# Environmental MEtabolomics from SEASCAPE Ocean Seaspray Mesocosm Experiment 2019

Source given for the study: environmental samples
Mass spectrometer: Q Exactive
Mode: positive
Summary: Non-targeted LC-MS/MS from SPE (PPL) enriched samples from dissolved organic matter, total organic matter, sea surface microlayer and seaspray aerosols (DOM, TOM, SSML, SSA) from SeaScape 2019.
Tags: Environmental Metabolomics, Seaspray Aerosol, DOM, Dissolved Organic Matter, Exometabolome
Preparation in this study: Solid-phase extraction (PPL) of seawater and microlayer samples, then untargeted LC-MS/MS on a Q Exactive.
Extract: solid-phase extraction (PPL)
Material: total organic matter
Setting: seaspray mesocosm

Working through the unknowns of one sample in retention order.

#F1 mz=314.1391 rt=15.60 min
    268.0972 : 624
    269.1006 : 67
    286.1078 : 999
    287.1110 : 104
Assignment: Mass differences fit C2H4 to 286.1078, C2H6O to 268.0972. Likely Coumarin 314, CCOC(=O)c1cc2cc3c4c(c2oc1=O)CCCN4CCC3 (C18H19NO4, [M+H]+). Likely class: Coumarins and derivatives.
Structure candidates for C18H19NO4 [M+H]+, most likely first: Coumarin 314, CCOC(=O)c1cc2cc3c4c(c2oc1=O)CCCN4CCC3 0.86; other 0.14

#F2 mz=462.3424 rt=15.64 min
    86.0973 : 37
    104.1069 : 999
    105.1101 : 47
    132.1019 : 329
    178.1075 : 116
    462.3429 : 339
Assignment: Tentatively LDGCC 14:0, CCCCCCCCCCCCCC(=O)OCC(O)COC(OCC[N+](C)(C)C)C(=O)[O-] or a related isomer (C24H47NO7, [M+H]+).
Structure candidates for C24H47NO7 [M+H]+, most likely first: LDGCC 14:0, CCCCCCCCCCCCCC(=O)OCC(O)COC(OCC[N+](C)(C)C)C(=O)[O-] 0.63; other 0.37

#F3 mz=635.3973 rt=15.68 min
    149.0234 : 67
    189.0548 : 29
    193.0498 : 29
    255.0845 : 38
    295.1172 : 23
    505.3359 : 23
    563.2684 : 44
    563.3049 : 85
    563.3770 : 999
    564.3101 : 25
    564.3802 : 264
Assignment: C30H60NaO12+; most likely C30H60O12 as [M+Na]+. No structure assigned. This scan alone may not settle the call.

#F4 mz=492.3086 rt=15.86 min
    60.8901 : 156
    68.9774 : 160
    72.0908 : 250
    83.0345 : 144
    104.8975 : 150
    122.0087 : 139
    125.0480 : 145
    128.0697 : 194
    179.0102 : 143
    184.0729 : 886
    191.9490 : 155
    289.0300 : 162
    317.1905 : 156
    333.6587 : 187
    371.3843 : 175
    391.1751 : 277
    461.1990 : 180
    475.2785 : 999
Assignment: Tentative composition C24H47NO7P+. This scan alone may not settle the call.

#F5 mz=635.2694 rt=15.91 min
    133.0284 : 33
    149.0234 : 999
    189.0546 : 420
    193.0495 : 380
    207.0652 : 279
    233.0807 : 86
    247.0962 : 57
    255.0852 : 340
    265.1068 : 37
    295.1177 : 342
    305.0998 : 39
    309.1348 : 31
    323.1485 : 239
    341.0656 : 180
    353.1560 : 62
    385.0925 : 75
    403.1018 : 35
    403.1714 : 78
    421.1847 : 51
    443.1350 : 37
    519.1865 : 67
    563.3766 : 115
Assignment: C32H43O13+; most likely C32H42O13 as [M+H]+. No structure assigned. This ion alone may not settle the call.

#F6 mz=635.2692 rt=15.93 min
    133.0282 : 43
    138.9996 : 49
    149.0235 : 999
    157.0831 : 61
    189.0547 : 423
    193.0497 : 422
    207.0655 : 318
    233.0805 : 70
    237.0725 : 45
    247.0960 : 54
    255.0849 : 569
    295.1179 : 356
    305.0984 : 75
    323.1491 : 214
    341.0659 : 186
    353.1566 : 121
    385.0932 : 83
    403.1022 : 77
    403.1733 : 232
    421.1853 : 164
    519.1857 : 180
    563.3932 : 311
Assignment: C32H43O13+; most likely C32H42O13 as [M+H]+. No structure assigned. This ion alone may not settle the call.

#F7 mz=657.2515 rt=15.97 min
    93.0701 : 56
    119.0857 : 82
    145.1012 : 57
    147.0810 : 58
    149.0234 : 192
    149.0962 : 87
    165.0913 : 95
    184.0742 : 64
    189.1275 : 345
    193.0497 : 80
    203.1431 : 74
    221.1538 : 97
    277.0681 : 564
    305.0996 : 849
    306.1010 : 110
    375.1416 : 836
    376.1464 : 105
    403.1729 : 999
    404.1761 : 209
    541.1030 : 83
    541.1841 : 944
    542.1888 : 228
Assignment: C32H42NaO13+; most likely C32H42O13 as [M+Na]+. No structure assigned.

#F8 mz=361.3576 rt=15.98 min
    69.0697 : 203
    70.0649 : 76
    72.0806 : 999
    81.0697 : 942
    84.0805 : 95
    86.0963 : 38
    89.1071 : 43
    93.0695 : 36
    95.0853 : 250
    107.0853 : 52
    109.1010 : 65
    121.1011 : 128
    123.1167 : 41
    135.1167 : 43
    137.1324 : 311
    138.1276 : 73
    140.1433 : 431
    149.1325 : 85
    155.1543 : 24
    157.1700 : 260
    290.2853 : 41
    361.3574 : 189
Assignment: C24H45N2+; most likely C24H44N2 as [M+H]+. No structure assigned.

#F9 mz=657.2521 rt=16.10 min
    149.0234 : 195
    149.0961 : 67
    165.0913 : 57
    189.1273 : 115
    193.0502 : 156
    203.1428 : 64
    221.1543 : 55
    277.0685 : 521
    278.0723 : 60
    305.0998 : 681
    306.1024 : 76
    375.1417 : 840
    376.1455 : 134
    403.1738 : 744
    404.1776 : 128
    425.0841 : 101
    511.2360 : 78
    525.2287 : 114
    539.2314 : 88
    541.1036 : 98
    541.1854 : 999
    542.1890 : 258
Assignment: C32H42NaO13+; most likely C32H42O13 as [M+Na]+. No structure assigned.

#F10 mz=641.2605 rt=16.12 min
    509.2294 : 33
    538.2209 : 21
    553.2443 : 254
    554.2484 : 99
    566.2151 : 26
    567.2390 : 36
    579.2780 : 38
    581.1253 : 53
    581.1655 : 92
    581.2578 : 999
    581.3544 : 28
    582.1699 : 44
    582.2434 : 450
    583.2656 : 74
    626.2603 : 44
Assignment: Tentative composition C35H37N4O8+. This scan alone may not settle the call.

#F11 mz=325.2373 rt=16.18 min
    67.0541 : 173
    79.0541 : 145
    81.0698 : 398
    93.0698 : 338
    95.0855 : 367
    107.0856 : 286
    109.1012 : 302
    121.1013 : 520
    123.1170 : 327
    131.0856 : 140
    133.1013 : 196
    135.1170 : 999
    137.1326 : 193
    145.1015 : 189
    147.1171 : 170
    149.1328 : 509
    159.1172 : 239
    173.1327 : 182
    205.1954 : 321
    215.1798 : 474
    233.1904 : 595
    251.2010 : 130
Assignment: Peaks explained: 233.1904 C16H25O+, 215.1798 C16H23+, 149.1328 C11H17+, 135.1170 C10H15+, 121.1013 C9H13+, 81.0698 C6H9+. Probably MG 16:3, C19H32O4, as [M+H]+.

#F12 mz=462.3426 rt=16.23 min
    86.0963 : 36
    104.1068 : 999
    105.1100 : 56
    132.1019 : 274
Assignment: Tentatively LDGCC 14:0, CCCCCCCCCCCCCC(=O)OCC(O)COC(OCC[N+](C)(C)C)C(=O)[O-] or a related isomer (C24H47NO7, [M+H]+).
Structure candidates for C24H47NO7 [M+H]+, most likely first: LDGCC 14:0, CCCCCCCCCCCCCC(=O)OCC(O)COC(OCC[N+](C)(C)C)C(=O)[O-] 0.63; other 0.37

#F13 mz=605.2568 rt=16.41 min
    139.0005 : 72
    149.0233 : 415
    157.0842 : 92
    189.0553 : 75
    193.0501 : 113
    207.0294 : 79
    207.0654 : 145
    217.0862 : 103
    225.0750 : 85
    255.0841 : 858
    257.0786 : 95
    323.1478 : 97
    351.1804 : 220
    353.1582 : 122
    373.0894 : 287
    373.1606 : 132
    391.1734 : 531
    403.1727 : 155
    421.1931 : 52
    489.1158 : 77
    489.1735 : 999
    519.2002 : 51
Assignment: Tentative composition C31H41O12+. This scan alone may not settle the call.

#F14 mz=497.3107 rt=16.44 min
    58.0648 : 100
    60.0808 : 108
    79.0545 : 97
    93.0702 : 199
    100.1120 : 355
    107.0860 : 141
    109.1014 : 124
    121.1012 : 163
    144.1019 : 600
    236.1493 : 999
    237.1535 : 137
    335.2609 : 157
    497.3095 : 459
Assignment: The ion is C27H45O8+. This scan alone may not settle the call.

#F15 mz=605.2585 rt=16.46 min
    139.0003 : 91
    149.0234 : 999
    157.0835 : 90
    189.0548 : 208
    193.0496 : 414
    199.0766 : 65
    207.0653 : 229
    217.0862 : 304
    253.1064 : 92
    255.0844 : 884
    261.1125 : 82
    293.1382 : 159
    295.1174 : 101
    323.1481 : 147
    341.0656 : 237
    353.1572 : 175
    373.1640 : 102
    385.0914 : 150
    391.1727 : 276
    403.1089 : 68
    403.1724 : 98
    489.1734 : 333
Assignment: Tentative composition C29H42NaO12+. This scan alone may not settle the call.
